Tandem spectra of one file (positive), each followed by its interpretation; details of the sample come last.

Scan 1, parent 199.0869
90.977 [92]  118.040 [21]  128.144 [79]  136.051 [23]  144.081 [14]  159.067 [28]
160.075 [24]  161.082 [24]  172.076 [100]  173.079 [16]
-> Neutral losses: HCN to 172.076. By mass alone: 144.081 C10H10N+. Formula: undetermined. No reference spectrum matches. Observed at 8.2 min.

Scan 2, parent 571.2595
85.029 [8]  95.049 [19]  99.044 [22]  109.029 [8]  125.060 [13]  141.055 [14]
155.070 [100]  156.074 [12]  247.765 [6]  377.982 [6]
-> Ion C24H43O15+, likely [M+H]+ of C24H42O15; structure open. Estimated probability 0.73. Observed at 4.4 min.
Possible structures for C24H44O16 [M+H-H2O]+ (probability): 0.14 COCC1OC(OC2C(COC)OC(OC3C(COC)OC(O)C(OC)C3O)C(OC)C2O)C(OC)C(O)C1O; 0.06 COCC1OC(OC2C(COC)OC(OC3C(COC)OC(O)C(O)C3OC)C(O)C2OC)C(O)C(OC)C1O; 0.04 COC1C(O)OC(CO)C(OC2OC(CO)C(OC3OC(CO)C(O)C(OC)C3OC)C(OC)C2OC)C1OC; 0.76 not listed

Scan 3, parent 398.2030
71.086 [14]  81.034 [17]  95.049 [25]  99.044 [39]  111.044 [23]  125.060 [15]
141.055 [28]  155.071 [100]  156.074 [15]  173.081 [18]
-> Fragment formulas: 155.071 C8H11O3+, 141.055 C7H9O3+, 99.044 C5H7O2+. Ion C16H32NO10+, likely [M+NH4]+ of C16H28O10; structure open. Estimated probability 0.80. Observed at 4.3 min.

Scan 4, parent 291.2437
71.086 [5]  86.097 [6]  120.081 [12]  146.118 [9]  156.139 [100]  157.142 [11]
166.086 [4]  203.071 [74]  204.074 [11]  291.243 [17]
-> By mass alone: 156.139 C9H18NO+, 120.081 C8H10N+, 86.097 C5H12N+. Formula: undetermined. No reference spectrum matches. Observed at 3.0 min.

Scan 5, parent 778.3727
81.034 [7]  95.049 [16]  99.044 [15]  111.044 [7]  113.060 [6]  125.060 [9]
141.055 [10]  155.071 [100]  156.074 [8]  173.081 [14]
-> Fragment formulas: 155.071 C8H11O3+, 95.049 C6H7O+. Best ion formula, uncertain: C32H60NO20+. Estimated probability 0.66. Observed at 4.5 min.

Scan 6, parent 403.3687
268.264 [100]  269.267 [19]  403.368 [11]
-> Tentatively miramistin ion, CCCCCCCCCCCCCC(=O)NCCC[N+](C)(C)Cc1ccccc1 or a related isomer (C26H47N2O, [M]+). Class: Benzene and substituted derivatives. Estimated probability 0.57. Observed at 5.0 min.
Possible structures for C26H47N2O [M]+ (probability): 0.57 miramistin ion, CCCCCCCCCCCCCC(=O)NCCC[N+](C)(C)Cc1ccccc1; 0.07 benzyl-dimethyl-[2-(tetradecanoylamino)propyl]azanium, CCCCCCCCCCCCCC(=O)NC(C)C[N+](C)(C)Cc1ccccc1; 0.36 not listed

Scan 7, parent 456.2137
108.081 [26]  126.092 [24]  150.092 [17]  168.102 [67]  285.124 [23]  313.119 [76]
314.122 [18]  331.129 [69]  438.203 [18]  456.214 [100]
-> Neutral losses: H2O to 438.203. Assigned ions: 331.129 C17H19N2O5+, 313.119 C17H17N2O4+, 285.124 C16H17N2O3+, 168.102 C9H14NO2+, 126.092 C7H12NO+, 108.081 C7H10N+. Ion C24H30N3O6+, likely [M+H]+ of C24H29N3O6; structure open. Estimated probability 0.87. Observed at 3.2 min.

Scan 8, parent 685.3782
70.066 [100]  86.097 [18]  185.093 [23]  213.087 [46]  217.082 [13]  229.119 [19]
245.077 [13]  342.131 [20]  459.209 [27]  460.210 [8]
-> By mass alone: 86.097 C5H12N+, 70.066 C4H8N+. Often a marker: 86.097 (leucine or isoleucine immonium), 70.066 (proline immonium); isomers are possible. Formula: undetermined. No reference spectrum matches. Observed at 2.7 min.

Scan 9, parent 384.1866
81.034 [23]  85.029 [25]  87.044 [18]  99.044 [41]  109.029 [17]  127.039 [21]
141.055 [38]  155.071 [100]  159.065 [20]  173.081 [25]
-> Fragment formulas: 155.071 C8H11O3+, 141.055 C7H9O3+, 99.044 C5H7O2+, 85.029 C4H5O2+. Ion C15H30NO10+, likely [M+NH4]+ of C15H26O10; structure open. Estimated probability 0.85. Observed at 4.4 min.

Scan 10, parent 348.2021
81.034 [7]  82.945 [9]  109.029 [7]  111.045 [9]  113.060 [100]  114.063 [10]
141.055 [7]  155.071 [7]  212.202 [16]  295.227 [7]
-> Tentatively Tetraethylene glycol dimethacrylate, C=C(C)C(=O)OCCOCCOCCOCCOC(=O)C(=C)C (C16H26O7, [M+NH4]+). Estimated probability 0.59. Observed at 4.3 min.
Possible structures for C16H26O7 [M+NH4]+ (probability): 0.59 Tetraethylene glycol dimethacrylate, C=C(C)C(=O)OCCOCCOCCOCCOC(=O)C(=C)C; 0.41 not listed

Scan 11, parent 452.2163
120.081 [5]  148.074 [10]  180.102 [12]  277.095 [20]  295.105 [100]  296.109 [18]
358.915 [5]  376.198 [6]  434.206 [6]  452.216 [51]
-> Best ion formula, uncertain: C23H31N3NaO5+. This ion alone may not settle the call. Estimated probability 0.82. Observed at 2.8 min.

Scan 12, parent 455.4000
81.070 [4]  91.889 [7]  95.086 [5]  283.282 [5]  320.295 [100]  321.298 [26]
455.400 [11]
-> By mass alone: 95.086 C7H11+. Ranked ion formulas (unconfirmed): C30H51N2O+, score 0.39. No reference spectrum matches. Observed at 5.3 min.

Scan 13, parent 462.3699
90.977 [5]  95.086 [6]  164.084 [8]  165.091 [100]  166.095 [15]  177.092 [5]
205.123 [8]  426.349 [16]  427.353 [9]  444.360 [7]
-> Neutral losses: 2 H2O to 426.349. By mass alone: 95.086 C7H11+. Ranked ion formulas (unconfirmed): C27H48N3O3+, score 0.88; C25H53NO4P+, score 0.11. If right, neutral C27H47N3O3, [M+H]+. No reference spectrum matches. Observed at 6.0 min.

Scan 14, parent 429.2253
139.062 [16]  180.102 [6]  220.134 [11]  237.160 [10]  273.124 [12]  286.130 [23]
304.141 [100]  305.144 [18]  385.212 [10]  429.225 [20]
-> Fragments: 304.141 C14H18N5O3+, 286.130 C14H16N5O2+, 139.062 C5H7N4O+. Best ion formula, uncertain: C21H29N6O4+. Estimated probability 0.81. Observed at 3.0 min.

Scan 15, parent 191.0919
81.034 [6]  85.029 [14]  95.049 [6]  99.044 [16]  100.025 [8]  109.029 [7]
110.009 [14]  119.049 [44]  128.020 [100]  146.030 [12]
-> Fragments: 119.049 C8H7O+, 99.044 C5H7O2+, 85.029 C4H5O2+. Best ion formula, uncertain: C8H15O5+. Much of the strong signal is not assigned to this ion. Observed at 4.4 min.

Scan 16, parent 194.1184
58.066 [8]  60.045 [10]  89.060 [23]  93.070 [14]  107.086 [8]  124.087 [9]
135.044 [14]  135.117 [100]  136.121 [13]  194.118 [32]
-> Neutral losses: C3H9N to 135.044. Best ion formula, uncertain: C11H16NO2+. This spectrum alone may not be enough to confirm it. Estimated probability 0.64. Observed at 7.2 min.

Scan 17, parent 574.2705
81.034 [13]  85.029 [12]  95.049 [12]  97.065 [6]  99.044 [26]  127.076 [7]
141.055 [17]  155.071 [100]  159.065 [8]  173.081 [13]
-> Ion C23H44NO15+, likely [M+NH4]+ of C23H40O15; structure open. Estimated probability 0.80. Observed at 4.3 min.

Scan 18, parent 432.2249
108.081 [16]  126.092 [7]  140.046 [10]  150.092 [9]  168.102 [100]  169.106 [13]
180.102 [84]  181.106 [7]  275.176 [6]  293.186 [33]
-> By mass alone: 150.092 C9H12NO+, 140.046 C5H6N3O2+, 108.081 C7H10N+. Ranked ion formulas (unconfirmed): C21H30N5O5+, score 0.27. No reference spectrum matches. Observed at 3.2 min.

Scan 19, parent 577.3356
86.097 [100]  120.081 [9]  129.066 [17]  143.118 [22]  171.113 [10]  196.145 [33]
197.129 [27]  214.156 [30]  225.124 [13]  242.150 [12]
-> Fragments: 214.156 C10H20N3O2+, 197.129 C10H17N2O2+, 196.145 C10H18N3O+, 143.118 C7H15N2O+, 129.066 C5H9N2O2+, 86.097 C5H12N+. Tentatively CCC(C)C(NC(=O)C(N)CCC(N)=O)C(=O)NCC(=O)NC(CC(C)C)C(=O)NC(Cc1ccccc1)C(=O)O or a related isomer (C28H44N6O7, [M+H]+). Estimated probability 0.52. Observed at 3.1 min.

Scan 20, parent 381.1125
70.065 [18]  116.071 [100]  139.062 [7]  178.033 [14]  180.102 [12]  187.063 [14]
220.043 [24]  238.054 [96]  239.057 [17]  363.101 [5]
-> Neutral losses: C8H13NO5 to 178.033. Main product ions: 238.054 C11H12NO3S+, 220.043 C11H10NO2S+, 116.071 C5H10NO2+, 70.065 C4H8N+. Ion C17H21N2O6S+, likely [M+H]+ of C17H20N2O6S; structure open. Class: Carboxylic acids and derivatives. Estimated probability 0.89. Observed at 3.0 min.

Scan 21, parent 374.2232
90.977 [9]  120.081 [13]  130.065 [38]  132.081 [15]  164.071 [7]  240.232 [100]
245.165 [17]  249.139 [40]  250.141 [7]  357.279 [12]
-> Ion C24H28N3O+, likely [M+H]+ of C24H27N3O; structure open. This scan alone may not settle the call. Estimated probability 0.72. Observed at 4.9 min.

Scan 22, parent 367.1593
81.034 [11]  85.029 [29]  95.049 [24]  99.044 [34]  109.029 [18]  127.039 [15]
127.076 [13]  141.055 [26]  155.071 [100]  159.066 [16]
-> Fragments: 155.071 C8H11O3+, 99.044 C5H7O2+. Best ion formula, uncertain: C15H27O10+. Estimated probability 0.88. Observed at 4.5 min.

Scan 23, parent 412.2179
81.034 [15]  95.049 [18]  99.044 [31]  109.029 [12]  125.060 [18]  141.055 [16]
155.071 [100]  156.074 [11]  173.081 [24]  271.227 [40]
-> Main product ions: 271.227 C16H31O3+, 155.071 C8H11O3+, 99.044 C5H7O2+. Ion C17H34NO10+, likely [M+NH4]+ of C17H30O10; structure open. Estimated probability 0.82. Observed at 4.4 min.

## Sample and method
Sample origin: Homo sapiens
Mass spectrometer: Q Exactive
Preparation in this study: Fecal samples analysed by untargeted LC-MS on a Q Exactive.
Clinical group: inflammatory bowel disease
Material: feces
Project: IBD Stool Samples Metabolomics
Keywords: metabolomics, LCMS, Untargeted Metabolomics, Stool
